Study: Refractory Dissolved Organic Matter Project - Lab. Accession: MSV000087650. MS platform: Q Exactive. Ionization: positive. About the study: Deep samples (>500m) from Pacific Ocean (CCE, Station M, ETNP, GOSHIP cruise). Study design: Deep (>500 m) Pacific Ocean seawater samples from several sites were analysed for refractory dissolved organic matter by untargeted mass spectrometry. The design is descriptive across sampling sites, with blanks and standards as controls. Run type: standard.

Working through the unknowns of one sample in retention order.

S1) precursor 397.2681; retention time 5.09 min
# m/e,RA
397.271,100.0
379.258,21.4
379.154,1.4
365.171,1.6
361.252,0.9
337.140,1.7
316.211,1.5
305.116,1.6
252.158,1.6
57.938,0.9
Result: Neutral losses: H2O to 379.258. Ranked ion formulas (unconfirmed): C21H37N2O5+, score 0.89. Top candidate: [M+H]+ of C21H36N2O5.

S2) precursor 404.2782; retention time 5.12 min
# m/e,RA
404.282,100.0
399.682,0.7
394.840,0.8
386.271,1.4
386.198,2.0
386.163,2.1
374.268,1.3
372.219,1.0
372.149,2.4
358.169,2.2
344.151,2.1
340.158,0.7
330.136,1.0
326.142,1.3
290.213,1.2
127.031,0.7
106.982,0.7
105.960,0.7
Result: Neutral losses: CH2O to 374.268.

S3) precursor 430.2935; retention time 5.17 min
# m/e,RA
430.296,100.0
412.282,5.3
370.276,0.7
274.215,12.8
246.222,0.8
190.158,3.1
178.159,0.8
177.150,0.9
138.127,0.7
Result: Neutral losses: H2O to 412.282. Fragments with one fitting formula: 138.127 C9H16N+.
